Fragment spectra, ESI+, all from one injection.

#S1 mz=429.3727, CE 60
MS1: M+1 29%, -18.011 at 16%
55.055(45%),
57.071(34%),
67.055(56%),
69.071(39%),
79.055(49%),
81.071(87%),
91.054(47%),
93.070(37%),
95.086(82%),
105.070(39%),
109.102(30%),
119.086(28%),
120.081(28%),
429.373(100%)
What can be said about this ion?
Small ions: 120.081 C8H10N+, 119.086 C9H11+, 109.102 C8H13+, 105.070 C8H9+, 95.086 C7H11+, 93.070 C7H9+, 91.054 C7H7+, 81.071 C6H9+, 79.055 C6H7+, 69.071 C5H9+. Possible markers: 120.081 (phenylalanine immonium), 91.054 (benzyl or tropylium). Eluted at 11.5 min.

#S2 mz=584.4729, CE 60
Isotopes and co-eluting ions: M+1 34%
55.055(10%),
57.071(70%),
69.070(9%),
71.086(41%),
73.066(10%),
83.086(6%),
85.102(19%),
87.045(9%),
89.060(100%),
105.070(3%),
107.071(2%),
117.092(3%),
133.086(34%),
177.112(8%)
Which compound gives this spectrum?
[M+NH4]+ of C30H62O9; a weak lead is CCCCCCCCCCCCCCOCCOCCOCCOCCOCCOCCOCCOCCO or something close to it. Class: Organooxygen compounds. Confidence 0.60. Eluted at 11.5 min.
Possible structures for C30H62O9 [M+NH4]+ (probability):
60% CCCCCCCCCCCCCCOCCOCCOCCOCCOCCOCCOCCOCCO
40% not listed
Peak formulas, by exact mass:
m/z 177.112 C8H17O4+
m/z 133.086 C6H13O3+
m/z 89.060 C4H9O2+
m/z 87.045 C4H7O2+
m/z 85.102 C6H13+
m/z 83.086 C6H11+
m/z 73.066 C4H9O+
m/z 71.086 C5H11+
m/z 69.070 C5H9+
m/z 57.071 C4H9+
m/z 55.055 C4H7+

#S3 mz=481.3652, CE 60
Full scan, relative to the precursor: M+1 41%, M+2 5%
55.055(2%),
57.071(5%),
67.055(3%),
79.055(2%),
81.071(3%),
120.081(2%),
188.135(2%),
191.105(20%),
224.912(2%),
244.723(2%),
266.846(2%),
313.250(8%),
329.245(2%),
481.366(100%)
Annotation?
Small ions: 120.081 C8H10N+, 67.055 C5H7+. Eluted at 11.5 min.

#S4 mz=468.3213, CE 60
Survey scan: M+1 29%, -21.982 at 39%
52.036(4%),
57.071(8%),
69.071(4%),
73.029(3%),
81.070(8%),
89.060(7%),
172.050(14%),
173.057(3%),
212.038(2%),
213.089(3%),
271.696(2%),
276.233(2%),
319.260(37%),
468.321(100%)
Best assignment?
Small ions: 89.060 C4H9O2+, 81.070 C6H9+, 73.029 C3H5O2+, 69.071 C5H9+. Possible markers: 89.060 (polyethylene glycol unit). Eluted at 11.6 min.

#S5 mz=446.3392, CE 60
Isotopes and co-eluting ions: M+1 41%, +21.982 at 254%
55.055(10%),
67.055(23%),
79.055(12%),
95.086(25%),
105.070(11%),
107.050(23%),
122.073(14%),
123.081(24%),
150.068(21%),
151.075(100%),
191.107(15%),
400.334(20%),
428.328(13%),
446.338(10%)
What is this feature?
Small ions: 123.081 C8H11O+, 107.050 C7H7O+, 105.070 C8H9+, 95.086 C7H11+, 79.055 C6H7+. Eluted at 11.6 min.

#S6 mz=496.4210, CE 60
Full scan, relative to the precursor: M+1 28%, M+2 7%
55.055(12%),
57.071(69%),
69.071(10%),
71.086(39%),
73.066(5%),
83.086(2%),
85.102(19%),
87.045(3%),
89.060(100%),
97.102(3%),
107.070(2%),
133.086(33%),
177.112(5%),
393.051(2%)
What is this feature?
[M+NH4]+ of C26H54O7; a weak lead is 3,6,9,12,15,18-Hexaoxadotriacontan-1-ol, CCCCCCCCCCCCCCOCCOCCOCCOCCOCCOCCO or something close to it. Class: Organooxygen compounds. Confidence 0.57. Eluted at 11.6 min.
Possible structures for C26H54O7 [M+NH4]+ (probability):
57% 3,6,9,12,15,18-Hexaoxadotriacontan-1-ol, CCCCCCCCCCCCCCOCCOCCOCCOCCOCCOCCO
43% not listed
Peak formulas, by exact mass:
m/z 85.102 C6H13+
m/z 73.066 C4H9O+
m/z 71.086 C5H11+
m/z 69.071 C5H9+
m/z 57.071 C4H9+
m/z 55.055 C4H7+

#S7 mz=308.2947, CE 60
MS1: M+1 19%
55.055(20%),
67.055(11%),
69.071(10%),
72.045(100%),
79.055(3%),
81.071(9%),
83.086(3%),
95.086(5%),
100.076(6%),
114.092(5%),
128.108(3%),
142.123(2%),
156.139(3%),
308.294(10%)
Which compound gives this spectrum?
A weak lead: FA 18:2 amide of dimethylamine, C20H37NO, [M+H]+. Confidence 0.65. Eluted at 11.6 min.
Peak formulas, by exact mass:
m/z 308.294 precursor
m/z 114.092 C6H12NO+
m/z 100.076 C5H10NO+
m/z 95.086 C7H11+
m/z 81.071 C6H9+
m/z 72.045 C3H6NO+
m/z 69.071 C5H9+
m/z 67.055 C5H7+
m/z 55.055 C4H7+

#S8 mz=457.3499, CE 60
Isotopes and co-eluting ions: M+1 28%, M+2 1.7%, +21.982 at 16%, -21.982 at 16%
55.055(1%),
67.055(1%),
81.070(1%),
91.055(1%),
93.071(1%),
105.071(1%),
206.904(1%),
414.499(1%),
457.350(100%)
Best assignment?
C24H50NaO6+; most likely C24H50O6 as [M+Na]+. No structure assigned. Class: Organooxygen compounds. This ion alone may not settle the call. Confidence 0.87. Eluted at 11.6 min.
Peak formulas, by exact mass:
m/z 457.350 precursor
m/z 105.071 C8H9+
m/z 93.071 C7H9+
m/z 91.055 C7H7+
m/z 81.070 C6H9+
m/z 67.055 C5H7+
m/z 55.055 C4H7+

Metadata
Organism or sample type: Rattus norvegicus
Instrument: Thermo Q Exactive Orbitrap
Sample metadata: treatment: Rhododendron molle extract; material: feces; dose: 0.07875 g/kg body weight; health: CCl4-induced liver fibrosis; time: 2 weeks; concentration: 0.07875g/kg (body weight)
Data set: Bashaga Mongolian medicine anti-liver based on ' intestinal flora-tryptophan metabolism-liver axis ' Study on the mechanism of fiber action
Accession: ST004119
